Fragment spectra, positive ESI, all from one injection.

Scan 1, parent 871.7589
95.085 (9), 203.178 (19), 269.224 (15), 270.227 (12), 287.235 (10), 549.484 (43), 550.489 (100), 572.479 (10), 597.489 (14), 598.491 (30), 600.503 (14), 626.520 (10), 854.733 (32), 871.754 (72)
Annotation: Losses from the precursor: NH3 to 854.733. By mass alone: 95.085 C7H11+.

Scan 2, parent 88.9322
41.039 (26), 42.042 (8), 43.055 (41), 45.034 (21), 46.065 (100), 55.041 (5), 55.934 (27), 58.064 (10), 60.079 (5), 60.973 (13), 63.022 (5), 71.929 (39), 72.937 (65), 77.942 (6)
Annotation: Reads as iron adduct ion (FeHO2+).

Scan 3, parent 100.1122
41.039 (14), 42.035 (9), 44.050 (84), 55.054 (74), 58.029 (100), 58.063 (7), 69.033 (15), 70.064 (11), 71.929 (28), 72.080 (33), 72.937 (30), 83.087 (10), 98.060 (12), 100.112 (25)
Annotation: Ion formula probably C6H14N+. The call may need more than this one scan.

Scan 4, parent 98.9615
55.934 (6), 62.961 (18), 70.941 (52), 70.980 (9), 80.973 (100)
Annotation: Reads as inorganic or metal-containing ion.

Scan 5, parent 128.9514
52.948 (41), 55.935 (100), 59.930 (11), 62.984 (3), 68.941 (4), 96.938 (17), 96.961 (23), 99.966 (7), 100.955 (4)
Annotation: Reads as inorganic or metal-containing ion.

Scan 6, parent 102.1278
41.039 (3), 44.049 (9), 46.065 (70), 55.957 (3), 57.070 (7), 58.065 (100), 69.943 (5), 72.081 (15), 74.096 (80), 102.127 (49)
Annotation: [M+H]+ of C6H15N, probably Triethylamine, CCN(CC)CC. Likely class: Organonitrogen compounds.
Candidates for C6H15N [M+H]+, with the chance of each: 0.80 Triethylamine, CCN(CC)CC; 0.20 other
Fragment ions: 44.049: C2H6N+ loss of C4H10; 46.065: C2H8N+ loss of C4H8; 57.070: C4H9+ loss of C2H7N; 58.065: C3H8N+ loss of C3H8; 72.081: C4H10N+ loss of C2H6; 74.096: C4H12N+ loss of C2H4; 102.127: C6H16N+ (precursor)

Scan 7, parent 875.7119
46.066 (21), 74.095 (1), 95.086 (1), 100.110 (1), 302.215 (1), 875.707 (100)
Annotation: By mass alone: 95.086 C7H11+, 46.066 C2H8N+.

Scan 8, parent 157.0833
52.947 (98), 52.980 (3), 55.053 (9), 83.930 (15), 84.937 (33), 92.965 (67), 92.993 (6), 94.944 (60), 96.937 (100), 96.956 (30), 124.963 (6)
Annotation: Reads as inorganic or metal-containing ion.

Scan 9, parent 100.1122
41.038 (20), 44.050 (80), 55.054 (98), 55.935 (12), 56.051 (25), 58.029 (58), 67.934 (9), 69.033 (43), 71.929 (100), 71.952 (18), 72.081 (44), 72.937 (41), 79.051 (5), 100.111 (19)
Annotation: Ion formula probably C6H14N+. The call may need more than this one scan.

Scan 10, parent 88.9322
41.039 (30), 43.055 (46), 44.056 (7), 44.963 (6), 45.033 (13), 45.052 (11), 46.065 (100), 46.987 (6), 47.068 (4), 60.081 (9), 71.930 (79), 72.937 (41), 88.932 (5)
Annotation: Reads as iron adduct ion (FeHO2+).

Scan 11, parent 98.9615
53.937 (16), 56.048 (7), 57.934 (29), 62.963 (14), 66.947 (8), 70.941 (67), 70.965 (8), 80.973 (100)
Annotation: Reads as inorganic or metal-containing ion.

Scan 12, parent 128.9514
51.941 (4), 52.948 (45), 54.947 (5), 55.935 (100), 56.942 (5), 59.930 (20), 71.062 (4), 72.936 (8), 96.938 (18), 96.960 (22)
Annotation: Reads as inorganic or metal-containing ion.

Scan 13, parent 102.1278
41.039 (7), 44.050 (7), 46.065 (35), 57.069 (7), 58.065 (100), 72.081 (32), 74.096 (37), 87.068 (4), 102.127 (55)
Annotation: [M+H]+ of C6H15N, probably Triethylamine, CCN(CC)CC. Likely class: Organonitrogen compounds.
Candidates for C6H15N [M+H]+, with the chance of each: 0.80 Triethylamine, CCN(CC)CC; 0.20 other
Fragment ions: 41.039: C3H5+ loss of C3H11N; 44.050: C2H6N+ loss of C4H10; 46.065: C2H8N+ loss of C4H8; 57.069: C4H9+ loss of C2H7N; 58.065: C3H8N+ loss of C3H8; 72.081: C4H10N+ loss of C2H6; 74.096: C4H12N+ loss of C2H4; 102.127: C6H16N+ (precursor)

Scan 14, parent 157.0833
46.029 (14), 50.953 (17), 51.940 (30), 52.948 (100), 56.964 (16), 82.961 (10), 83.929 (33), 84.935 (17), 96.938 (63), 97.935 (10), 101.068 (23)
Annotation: Reads as inorganic or metal-containing ion.

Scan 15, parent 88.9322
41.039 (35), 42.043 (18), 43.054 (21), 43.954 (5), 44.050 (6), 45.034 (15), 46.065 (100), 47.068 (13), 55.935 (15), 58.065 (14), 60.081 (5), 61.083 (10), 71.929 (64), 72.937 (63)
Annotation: Reads as iron adduct ion (FeHO2+).

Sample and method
Organism: Homo sapiens
MS platform: 6545 Q-TOF LC/MS
Study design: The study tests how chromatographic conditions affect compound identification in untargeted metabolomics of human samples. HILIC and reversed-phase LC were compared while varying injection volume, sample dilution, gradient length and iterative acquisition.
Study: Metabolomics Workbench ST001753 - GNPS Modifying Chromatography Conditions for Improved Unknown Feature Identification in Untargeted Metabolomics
